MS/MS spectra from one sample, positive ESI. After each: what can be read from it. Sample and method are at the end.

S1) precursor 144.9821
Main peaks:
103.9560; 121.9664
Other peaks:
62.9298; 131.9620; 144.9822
Reads as inorganic or metal-containing ion. Eluted at 1048 s.

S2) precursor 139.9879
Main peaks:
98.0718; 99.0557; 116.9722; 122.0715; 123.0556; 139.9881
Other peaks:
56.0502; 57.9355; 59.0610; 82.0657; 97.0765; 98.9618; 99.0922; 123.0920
No formula scored well. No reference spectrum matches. Eluted at 1049 s.

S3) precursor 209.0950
Main peaks:
72.0450 [C3H6NO+]; 120.0478 [C4H10NOS+ (C3H7NO2 lost)]; 138.0582 [C4H12NO2S+ (C3H5NO lost)]; 173.0742 [C7H13N2OS+ (2 H2O lost)]; 191.0847 [C7H15N2O2S+ (H2O lost)]; 192.0687 [C7H14NO3S+ (NH3 lost)]; 209.0951 [C7H17N2O3S+ (precursor)]
Other peaks:
78.9850 [CH3O2S+]; 96.9957 [CH5O3S+]; 145.0792; 146.0631 [C6H12NOS+ (CH5NO2 lost)]; 150.0217 [C4H8NO3S+ (C3H9N lost)]; 164.0737 [C6H14NO2S+ (CH3NO lost)]; 181.1003 [C6H17N2O2S+ (CO lost)]
Best ion formula, uncertain: C7H17N2O3S+. The call may need more than this one scan. Eluted at 1050 s.

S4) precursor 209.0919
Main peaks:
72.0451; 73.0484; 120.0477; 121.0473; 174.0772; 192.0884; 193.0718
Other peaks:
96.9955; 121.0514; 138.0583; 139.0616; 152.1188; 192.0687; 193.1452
Small ions: 72.0451 C3H6NO+. No formula scored well. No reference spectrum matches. Eluted at 1051 s.

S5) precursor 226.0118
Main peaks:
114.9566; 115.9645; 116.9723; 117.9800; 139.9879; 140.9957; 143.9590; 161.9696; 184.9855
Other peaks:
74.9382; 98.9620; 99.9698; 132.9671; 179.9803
Reads as inorganic or metal-containing ion. Eluted at 1052 s.

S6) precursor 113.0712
Main peaks:
54.0345 [C3H4N+ (C2H5NO lost)]; 56.0502 [C3H6N+ (C2H3NO lost)]; 60.0451 [C2H6NO+ (C3H3N lost)]; 70.0658 [C4H8N+ (HNCO lost)]; 71.0610 [C3H7N2+ (C2H2O lost)]; 83.0610 [C4H7N2+ (CH2O lost)]; 90.0013; 95.0609 [C5H7N2+ (H2O lost)]; 96.0813; 113.0713 [C5H9N2O+ (precursor)]
Other peaks:
58.0659 [C3H8N+ (C2HNO lost)]; 72.0451 [C3H6NO+ (C2H3N lost)]; 72.0813; 81.0453 [C4H5N2+ (CH4O lost)]
Ion C5H9N2O+, likely [M+H]+ of C5H8N2O; structure open. Eluted at 1047 s.
Structure candidates for C5H8N2O [M+H]+, most likely first: 3-(2-oxoethylamino)propanenitrile, N#CCCNCC=O (0.13); 2H-pyrimidin-1-ylmethanol, OCN1C=CC=NC1 (0.09); other (0.78)

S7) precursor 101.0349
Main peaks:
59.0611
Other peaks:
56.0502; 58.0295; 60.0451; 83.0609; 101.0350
Small ions: 58.0295 C2H4NO+. No formula scored well. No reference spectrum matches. Eluted at 1052 s.

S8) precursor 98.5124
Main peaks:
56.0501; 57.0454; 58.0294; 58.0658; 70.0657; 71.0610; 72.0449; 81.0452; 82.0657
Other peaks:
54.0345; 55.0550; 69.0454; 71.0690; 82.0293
No formula scored well. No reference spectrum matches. Eluted at 1052 s.

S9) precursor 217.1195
Main peaks:
134.0714 [C7H8N3+ (C3H5N3 lost)]; 135.0668 [C6H7N4+ (C4H6N2 lost)]; 149.0822 [C7H9N4+ (C3H4N2 lost)]; 175.0980 [C9H11N4+ (CH2N2 lost)]; 176.0928 [C8H10N5+ (C2H3N lost)]; 177.1008 [C8H11N5+•]; 194.0173; 217.1196 [C10H13N6+ (precursor)]
Other peaks:
108.0561 [C5H6N3+]; 110.0717 [C5H8N3+]; 111.0792; 136.0744 [C6H8N4+•]; 136.0866 [C7H10N3+ (C3H3N3 lost)]; 200.0928
Best ion formula, uncertain: C10H13N6+. Eluted at 1056 s.

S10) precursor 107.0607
Main peaks:
80.0501 [C5H6N+ (HCN lost)]; 107.0608 [C6H7N2+ (precursor)]
Other peaks:
59.0429; 66.0345 [C4H4N+ (C2H3N lost)]; 77.0983
Ion C6H7N2+, likely [M+H]+ of C6H6N2; structure open. Eluted at 1047 s.
Structure candidates for C6H6N2 [M+H]+, most likely first: 2-methyl-1,4-diazacyclohepta-1,3,5,6-tetraene, CC1=NC=C=CN=C1 (0.10); other (0.90)

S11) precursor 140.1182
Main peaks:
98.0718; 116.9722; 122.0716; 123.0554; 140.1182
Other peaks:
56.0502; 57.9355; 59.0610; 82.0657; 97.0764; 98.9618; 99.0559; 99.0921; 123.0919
Ion formula C7H14N3+; adduct and structure open. Eluted at 1048 s.

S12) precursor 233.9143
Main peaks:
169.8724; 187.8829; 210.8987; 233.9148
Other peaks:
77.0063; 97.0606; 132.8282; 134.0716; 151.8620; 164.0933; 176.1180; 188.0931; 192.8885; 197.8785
Reads as inorganic or metal-containing ion. Eluted at 1054 s.

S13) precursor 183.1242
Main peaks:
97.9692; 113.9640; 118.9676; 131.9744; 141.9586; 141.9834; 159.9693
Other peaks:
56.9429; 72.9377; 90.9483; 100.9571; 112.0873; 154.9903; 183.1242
Best ion formula, uncertain: C8H15N4O+. Another ion of the same compound would help confirm this. Much of the strong signal is not assigned to this ion. Eluted at 1046 s.

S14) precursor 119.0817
Main peaks:
59.0611 [C2H7N2+ (C2H4O2 lost)]; 87.0557 [C3H7N2O+ (CH4O lost)]; 113.9640
Other peaks:
72.9378; 77.0352; 86.0785; 91.0548; 93.9651; 115.1201
Best ion formula, uncertain: C4H11N2O2+. Eluted at 1049 s.

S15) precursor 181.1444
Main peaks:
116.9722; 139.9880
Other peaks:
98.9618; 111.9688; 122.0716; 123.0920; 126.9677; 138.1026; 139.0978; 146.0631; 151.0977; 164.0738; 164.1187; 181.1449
Ion formula C9H17N4+; adduct and structure open. Another ion of the same compound would help confirm this. Much of the strong signal is not assigned to this ion. Eluted at 1051 s.

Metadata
Instrument: Q Exactive
Run type: blank
Method: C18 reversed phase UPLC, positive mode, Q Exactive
Data set: Massive Cotton pos gutcontent faeces
MassIVE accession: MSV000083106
